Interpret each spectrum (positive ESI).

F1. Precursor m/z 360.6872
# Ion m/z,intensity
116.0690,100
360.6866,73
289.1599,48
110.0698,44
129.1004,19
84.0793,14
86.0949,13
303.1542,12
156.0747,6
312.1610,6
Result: Fragments with one fitting formula: 116.0690 C5H10NO2+, 86.0949 C5H12N+, 84.0793 C5H10N+. Formula: undetermined. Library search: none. Eluted at 103 s.

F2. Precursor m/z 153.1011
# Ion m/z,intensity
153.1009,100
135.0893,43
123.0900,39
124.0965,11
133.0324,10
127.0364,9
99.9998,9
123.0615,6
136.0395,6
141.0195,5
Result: Ion formula C8H13N2O+; adduct and structure open. A better scan would help confirm this. Eluted at 107 s.

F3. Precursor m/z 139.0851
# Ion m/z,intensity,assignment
139.0855,100,precursor
121.0746,40,C7H9N2+ (H2O lost)
109.0773,11,C6H9N2+ (CH2O lost)
116.0229,9,
111.0490,5,
Result: C7H11N2O+; most likely C7H10N2O as [M+H]+. No structure assigned. A better scan would help confirm this. Estimated probability 0.83. Eluted at 108 s.
Structure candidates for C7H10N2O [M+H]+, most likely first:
  2-(3-methylpyrazin-2-yl)ethanol, Cc1nccnc1CCO, p=0.24
  2-(6-methylpyrazin-2-yl)ethanol, Cc1cncc(CCO)n1, p=0.17
  2-(5-methylpyrazin-2-yl)ethanol, Cc1cnc(CCO)cn1, p=0.04
  3-(2-methyl-1H-imidazol-5-yl)prop-2-en-1-ol, Cc1ncc(C=CCO)[nH]1, p=0.03
  not listed, p=0.52

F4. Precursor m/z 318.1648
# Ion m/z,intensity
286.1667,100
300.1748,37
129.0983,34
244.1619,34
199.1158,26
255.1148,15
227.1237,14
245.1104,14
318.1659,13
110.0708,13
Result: Losses from the precursor: C2H2O3 to 244.1619. Formula: undetermined. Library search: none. Eluted at 113 s.

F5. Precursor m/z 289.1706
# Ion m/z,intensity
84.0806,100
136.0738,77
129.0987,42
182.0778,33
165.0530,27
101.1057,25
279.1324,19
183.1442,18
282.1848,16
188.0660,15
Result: Fragments with one fitting formula: 101.1057 C5H13N2+, 84.0806 C5H10N+. Commonly read as 84.0806 (lysine or pipecolate immonium), though other structures fit. Formula: undetermined. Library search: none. Eluted at 103 s.

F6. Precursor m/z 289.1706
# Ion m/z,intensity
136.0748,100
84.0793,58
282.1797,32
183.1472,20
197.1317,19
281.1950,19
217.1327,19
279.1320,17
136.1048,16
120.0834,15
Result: Fragments with one fitting formula: 84.0793 C5H10N+. Commonly read as 84.0793 (lysine or pipecolate immonium), though other structures fit. Formula: undetermined. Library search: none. Eluted at 104 s.

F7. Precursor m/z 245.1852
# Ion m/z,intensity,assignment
86.0949,100,C5H12N+
154.0759,19,
84.0801,18,C5H10N+
87.1006,13,
245.1846,9,precursor
130.0513,9,
120.0799,8,C8H10N+
207.1413,8,
192.1381,6,C12H18NO+ (2 H2O + NH3 lost)
201.0831,6,
Result: C12H25N2O3+; most likely C12H24N2O3 as [M+H]+. No structure assigned. Likely class: Carboxylic acids and derivatives. Estimated probability 0.87. Eluted at 102 s.
Structure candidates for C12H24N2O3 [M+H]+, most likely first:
  Leucylleucine, CC(C)CC(N)C(=O)NC(CC(C)C)C(=O)O, p=0.21
  not listed, p=0.79

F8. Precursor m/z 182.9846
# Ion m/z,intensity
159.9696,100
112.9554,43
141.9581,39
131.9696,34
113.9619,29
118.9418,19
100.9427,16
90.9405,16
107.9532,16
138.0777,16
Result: Likely inorganic or metal-containing ion. A better scan would help confirm this. Estimated probability 0.78. Eluted at 114 s.

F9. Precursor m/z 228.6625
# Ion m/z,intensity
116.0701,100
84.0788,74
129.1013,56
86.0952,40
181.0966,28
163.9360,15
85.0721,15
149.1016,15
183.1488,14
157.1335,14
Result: Formula: undetermined. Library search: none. Eluted at 114 s.

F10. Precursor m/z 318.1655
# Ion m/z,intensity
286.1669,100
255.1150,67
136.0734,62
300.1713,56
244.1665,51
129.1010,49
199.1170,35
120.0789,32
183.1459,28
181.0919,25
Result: Tentative composition C13H24N3O6+. This spectrum alone may not be enough to confirm it. Some main peaks are unassigned, so the spectrum may be mixed. Eluted at 114 s.

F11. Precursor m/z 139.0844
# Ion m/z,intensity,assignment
139.0847,100,precursor
121.0749,48,C5H10N2Na+ (H2O lost)
107.0569,14,C4H8N2Na+ (CH4O lost)
113.9624,9,
90.9474,8,
97.0745,8,C3H10N2Na+ (C2H2O lost)
108.0590,7,
108.0504,5,
109.0726,4,C4H10N2Na+ (CH2O lost)
Result: Tentative composition C5H12N2NaO+. Estimated probability 0.51. Eluted at 106 s.
Structure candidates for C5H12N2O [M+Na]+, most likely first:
  N-Butylurea, CCCCNC(N)=O, p=0.27
  2-amino-N,2-dimethylpropanamide, CNC(=O)C(C)(C)N, p=0.05
  1,1-diethylurea, CCN(CC)C(N)=O, p=0.03
  not listed, p=0.65

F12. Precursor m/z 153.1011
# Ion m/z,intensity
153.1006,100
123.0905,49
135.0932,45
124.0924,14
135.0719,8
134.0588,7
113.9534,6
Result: Ion formula C8H13N2O+; adduct and structure open. A better scan would help confirm this. Eluted at 105 s.

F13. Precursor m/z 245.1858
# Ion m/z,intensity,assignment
86.0946,100,C5H12N+
84.0460,24,
130.0613,16,
153.0669,15,
120.0787,14,
243.0457,13,
245.1893,12,
177.0866,11,
179.0294,10,
193.0445,10,
Result: Tentative composition C12H25N2O3+. Likely class: Carboxylic acids and derivatives. Estimated probability 0.85. Eluted at 103 s.

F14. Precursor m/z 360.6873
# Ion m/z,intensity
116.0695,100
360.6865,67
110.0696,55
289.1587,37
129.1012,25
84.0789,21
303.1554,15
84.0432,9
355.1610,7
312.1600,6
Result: Fragments with one fitting formula: 116.0695 C5H10NO2+, 84.0789 C5H10N+. Commonly read as 84.0789 (lysine or pipecolate immonium), though other structures fit. Formula: undetermined. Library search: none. Eluted at 103 s.

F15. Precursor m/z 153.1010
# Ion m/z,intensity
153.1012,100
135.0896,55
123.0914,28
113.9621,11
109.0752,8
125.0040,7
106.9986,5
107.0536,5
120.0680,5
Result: Ion formula C8H13N2O+; adduct and structure open. A better scan would help confirm this. Eluted at 105 s.

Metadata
Species named by the depositors: Escherichia coli
Instrument: maXis 4G
Preparation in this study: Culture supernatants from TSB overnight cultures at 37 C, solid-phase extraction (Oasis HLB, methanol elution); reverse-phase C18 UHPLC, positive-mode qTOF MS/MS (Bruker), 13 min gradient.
Medium: tryptic soy broth
Material: culture supernatant
Extract: solid-phase extraction, methanol eluate
Dataset: AMG Bloom Attack
Accession: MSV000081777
